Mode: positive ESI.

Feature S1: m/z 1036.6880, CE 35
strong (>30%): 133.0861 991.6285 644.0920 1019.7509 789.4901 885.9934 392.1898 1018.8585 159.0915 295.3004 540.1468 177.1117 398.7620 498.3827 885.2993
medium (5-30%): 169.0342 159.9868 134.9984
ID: Neutral losses: C2H7N to 991.6285. Small ions: 159.0915 C10H11N2+. The spectrum may be mixed. RT 4.3 min.

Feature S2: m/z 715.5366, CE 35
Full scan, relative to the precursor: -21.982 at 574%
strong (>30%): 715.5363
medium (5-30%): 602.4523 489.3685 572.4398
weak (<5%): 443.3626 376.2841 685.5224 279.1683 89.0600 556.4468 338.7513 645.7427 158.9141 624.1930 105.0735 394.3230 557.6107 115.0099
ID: Tentative composition C39H72N4NaO6+. Confidence 0.69. RT 4.3 min.
Assigned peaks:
715.5363 C39H72N4NaO6+ precursor
685.5224 C38H70N4NaO5+
572.4398 C32H59N3NaO4+
376.2841 C23H38NO3+
279.1683 C13H24N2NaO3+

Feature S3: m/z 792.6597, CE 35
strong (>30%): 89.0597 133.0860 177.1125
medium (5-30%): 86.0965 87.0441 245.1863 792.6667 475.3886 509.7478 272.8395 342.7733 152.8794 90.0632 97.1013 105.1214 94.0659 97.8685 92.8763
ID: Small ions: 97.1013 C7H13+, 89.0597 C4H9O2+, 87.0441 C4H7O2+, 86.0965 C5H12N+. The spectrum may be mixed. RT 4.3 min.

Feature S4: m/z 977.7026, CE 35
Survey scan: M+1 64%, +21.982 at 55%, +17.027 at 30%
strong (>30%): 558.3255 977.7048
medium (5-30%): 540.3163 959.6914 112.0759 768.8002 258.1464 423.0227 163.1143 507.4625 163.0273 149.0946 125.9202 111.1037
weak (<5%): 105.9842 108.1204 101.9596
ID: Neutral losses: H2O to 959.6914. Small ions: 112.0759 C6H10NO+. RT 4.3 min.

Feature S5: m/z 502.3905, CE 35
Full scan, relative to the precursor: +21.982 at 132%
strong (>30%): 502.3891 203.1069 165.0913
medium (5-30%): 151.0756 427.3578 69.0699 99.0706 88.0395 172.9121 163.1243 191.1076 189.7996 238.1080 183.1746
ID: Tentative composition C31H52NO4+. Confidence 0.55. RT 4.3 min.
Assigned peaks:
502.3891 C31H52NO4+ precursor
427.3578 C29H47O2+
238.1080 C12H16NO4+
203.1069 C13H15O2+
191.1076 C12H15O2+
183.1746 C12H23O+
165.0913 C10H13O2+
151.0756 C9H11O2+
88.0395 C3H6NO2+
69.0699 C5H9+

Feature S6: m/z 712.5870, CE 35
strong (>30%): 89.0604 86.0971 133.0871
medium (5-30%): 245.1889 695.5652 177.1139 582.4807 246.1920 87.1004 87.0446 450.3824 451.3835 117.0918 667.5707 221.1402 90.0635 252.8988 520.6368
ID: Small ions: 87.0446 C4H7O2+, 86.0971 C5H12N+. The spectrum may be mixed. RT 4.3 min.

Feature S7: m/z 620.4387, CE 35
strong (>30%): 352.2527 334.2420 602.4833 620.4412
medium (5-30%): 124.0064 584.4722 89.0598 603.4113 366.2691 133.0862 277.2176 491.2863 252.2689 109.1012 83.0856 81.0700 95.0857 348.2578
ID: Composition C32H62NO10+; not identified further. This scan alone may not settle the call. The spectrum may be mixed. RT 4.3 min.

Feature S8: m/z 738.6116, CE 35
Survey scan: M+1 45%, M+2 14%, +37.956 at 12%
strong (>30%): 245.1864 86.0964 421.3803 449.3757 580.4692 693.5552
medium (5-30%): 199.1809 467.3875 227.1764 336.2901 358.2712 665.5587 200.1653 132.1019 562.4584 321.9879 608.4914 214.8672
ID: Small ions: 132.1019 C6H14NO2+, 86.0964 C5H12N+. RT 4.4 min.

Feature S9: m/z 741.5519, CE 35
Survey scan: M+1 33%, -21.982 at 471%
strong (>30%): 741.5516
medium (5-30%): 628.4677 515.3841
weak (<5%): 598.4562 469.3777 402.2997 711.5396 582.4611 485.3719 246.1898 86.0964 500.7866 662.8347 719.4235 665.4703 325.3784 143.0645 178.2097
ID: Neutral losses: CH2O to 711.5396. Small ions: 86.0964 C5H12N+. RT 4.4 min.

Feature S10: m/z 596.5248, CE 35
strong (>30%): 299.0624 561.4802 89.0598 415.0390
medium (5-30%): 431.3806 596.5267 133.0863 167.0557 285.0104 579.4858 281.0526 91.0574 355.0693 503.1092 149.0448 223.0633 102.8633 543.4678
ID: Small ions: 149.0448 C5H9O5+, 89.0598 C4H9O2+. The spectrum may be mixed. RT 4.4 min.

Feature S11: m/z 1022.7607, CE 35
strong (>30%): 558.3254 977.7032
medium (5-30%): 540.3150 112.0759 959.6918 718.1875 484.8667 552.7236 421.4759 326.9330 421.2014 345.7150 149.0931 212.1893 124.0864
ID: Neutral losses: C2H7N to 977.7032. Small ions: 112.0759 C6H10NO+. RT 4.4 min.

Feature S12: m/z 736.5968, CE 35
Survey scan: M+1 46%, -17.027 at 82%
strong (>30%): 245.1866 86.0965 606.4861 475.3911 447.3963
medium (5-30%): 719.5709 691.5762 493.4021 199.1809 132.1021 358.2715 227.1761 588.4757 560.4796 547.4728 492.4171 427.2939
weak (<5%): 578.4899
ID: Neutral losses: NH3 to 719.5709. Small ions: 132.1021 C6H14NO2+, 86.0965 C5H12N+. RT 4.4 min.

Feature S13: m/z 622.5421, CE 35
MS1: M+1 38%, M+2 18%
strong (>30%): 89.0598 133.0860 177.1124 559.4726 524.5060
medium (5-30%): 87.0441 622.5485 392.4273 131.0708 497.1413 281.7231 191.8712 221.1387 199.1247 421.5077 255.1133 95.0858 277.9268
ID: Small ions: 131.0708 C6H11O3+, 95.0858 C7H11+, 89.0598 C4H9O2+, 87.0441 C4H7O2+. RT 4.4 min.

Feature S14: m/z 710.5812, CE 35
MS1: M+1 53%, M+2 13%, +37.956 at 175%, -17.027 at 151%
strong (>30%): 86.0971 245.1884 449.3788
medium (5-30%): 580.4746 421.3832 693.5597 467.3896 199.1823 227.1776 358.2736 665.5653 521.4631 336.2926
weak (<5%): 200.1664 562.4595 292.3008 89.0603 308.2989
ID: Tentative composition C39H76N5O6+. Confidence 0.62. RT 4.4 min.
Assigned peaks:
562.4595 C33H60N3O4+
521.4631 C27H61N4O5+
358.2736 C23H36NO2+
292.3008 C20H38N+
245.1884 C15H23N3+•
86.0971 C5H12N+
Ranked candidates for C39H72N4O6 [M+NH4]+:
CCCCCCCCCCCCC1CC(=O)NC(CC(C)C)C(=O)NC(CC(C)C)C(=O)NC(CC(C)C)C(=O)NC(CC(C)C)C(=O)O1 (in silico) 10%
not listed 90%

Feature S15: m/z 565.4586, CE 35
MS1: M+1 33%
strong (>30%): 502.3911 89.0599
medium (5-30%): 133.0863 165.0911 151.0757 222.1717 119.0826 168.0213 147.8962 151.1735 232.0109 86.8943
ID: Small ions: 151.0757 C9H11O2+, 89.0599 C4H9O2+. RT 4.4 min.

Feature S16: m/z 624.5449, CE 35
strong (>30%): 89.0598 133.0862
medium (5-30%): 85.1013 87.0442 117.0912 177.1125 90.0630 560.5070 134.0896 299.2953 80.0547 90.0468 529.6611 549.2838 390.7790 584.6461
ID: Likely formula C34H70O8 ([M+NH4]+, ion C34H74NO8+). Confidence 0.88. The spectrum may be mixed. RT 4.4 min.
Assigned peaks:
299.2953 C19H39O2+
117.0912 C6H13O2+
90.0468 C7H6+•
87.0442 C4H7O2+
85.1013 C6H13+

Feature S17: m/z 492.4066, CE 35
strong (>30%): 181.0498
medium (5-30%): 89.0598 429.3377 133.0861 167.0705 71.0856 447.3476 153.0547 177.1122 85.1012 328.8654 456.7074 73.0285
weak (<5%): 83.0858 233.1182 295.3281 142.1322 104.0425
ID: Small ions: 167.0705 C9H11O3+, 153.0547 C8H9O3+, 89.0598 C4H9O2+, 85.1012 C6H13+, 73.0285 C3H5O2+, 71.0856 C5H11+. The spectrum may be mixed. RT 4.4 min.

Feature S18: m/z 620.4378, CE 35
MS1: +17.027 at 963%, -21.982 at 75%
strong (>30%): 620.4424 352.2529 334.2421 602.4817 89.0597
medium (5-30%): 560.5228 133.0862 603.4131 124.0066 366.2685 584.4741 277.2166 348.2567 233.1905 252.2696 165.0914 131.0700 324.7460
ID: Small ions: 165.0914 C10H13O2+, 131.0700 C6H11O3+, 89.0597 C4H9O2+. RT 4.4 min.

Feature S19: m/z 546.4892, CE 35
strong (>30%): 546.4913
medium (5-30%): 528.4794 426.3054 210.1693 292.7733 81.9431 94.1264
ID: Tentative composition C35H64NO3+. This scan alone may not settle the call. RT 4.4 min.

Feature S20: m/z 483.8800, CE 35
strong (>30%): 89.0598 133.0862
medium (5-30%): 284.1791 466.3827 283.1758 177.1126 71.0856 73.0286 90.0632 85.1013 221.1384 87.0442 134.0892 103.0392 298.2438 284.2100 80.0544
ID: Small ions: 103.0392 C4H7O3+, 89.0598 C4H9O2+, 87.0442 C4H7O2+, 85.1013 C6H13+, 73.0286 C3H5O2+, 71.0856 C5H11+. The spectrum may be mixed. RT 4.4 min.

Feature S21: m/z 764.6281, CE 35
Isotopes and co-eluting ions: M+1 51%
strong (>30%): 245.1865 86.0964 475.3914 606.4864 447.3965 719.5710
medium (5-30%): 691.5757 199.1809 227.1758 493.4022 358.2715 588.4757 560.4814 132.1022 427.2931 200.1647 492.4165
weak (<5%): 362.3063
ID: Neutral losses: C2H7N to 719.5710. Small ions: 132.1022 C6H14NO2+, 86.0964 C5H12N+. RT 4.4 min.

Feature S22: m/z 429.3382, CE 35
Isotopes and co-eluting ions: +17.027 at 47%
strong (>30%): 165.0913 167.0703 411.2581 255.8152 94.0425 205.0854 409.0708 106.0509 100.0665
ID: Tentative composition C28H45O3+. This scan alone may not settle the call. RT 4.4 min.

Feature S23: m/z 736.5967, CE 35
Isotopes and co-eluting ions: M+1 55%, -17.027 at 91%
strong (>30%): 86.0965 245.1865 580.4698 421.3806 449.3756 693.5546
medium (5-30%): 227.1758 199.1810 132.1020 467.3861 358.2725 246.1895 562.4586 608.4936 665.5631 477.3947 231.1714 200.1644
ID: Small ions: 132.1020 C6H14NO2+, 86.0965 C5H12N+. RT 4.4 min.

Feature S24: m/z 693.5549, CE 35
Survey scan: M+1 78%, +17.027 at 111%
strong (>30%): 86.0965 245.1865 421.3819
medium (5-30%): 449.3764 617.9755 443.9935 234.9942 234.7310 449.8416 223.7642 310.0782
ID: Candidate ion formulas, none certain: C37H78N2O7P+ (66% of fragment height). Small ions: 86.0965 C5H12N+. RT 4.4 min.

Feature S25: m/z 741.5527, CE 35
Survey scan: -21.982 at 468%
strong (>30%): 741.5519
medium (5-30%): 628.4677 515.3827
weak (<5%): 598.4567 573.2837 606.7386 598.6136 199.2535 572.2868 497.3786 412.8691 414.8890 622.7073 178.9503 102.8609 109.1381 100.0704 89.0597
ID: Tentative composition C39H79N2NaO7P+. This ion alone may not settle the call. Confidence 0.64. RT 4.4 min.
Assigned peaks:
741.5519 C39H79N2NaO7P+ precursor
628.4677 C33H68NNaO6P+
598.4567 C32H66NNaO5P+

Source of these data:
Source: Homo sapiens
Acquired on: Obitrap ID-X Tribrid
Method: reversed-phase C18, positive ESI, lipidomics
Clinical group: deceased body donor
Time: 219 days post-mortem
Material: tibial bone
Decomposition stage: Skeletonised
Title: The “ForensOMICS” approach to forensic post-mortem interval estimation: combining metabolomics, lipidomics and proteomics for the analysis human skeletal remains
